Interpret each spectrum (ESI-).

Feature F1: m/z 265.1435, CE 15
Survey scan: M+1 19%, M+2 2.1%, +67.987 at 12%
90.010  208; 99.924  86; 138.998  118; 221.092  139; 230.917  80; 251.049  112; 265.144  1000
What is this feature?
Tentative composition C15H21O4-. This scan alone may not settle the call. RT = 526 s

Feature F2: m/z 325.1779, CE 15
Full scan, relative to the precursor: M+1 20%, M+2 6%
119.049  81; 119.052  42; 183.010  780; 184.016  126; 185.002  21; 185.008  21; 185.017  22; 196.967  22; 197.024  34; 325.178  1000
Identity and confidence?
Likely iron adduct ion: FeC12H33N2O4-. Estimated probability 0.54. RT = 528 s

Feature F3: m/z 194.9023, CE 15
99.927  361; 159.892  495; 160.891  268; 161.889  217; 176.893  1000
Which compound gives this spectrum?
Reads as inorganic or metal-containing ion. Estimated probability 0.80. The spectrum may be mixed. RT = 523 s

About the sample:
Instrument: Waters SYNAPT G2-S
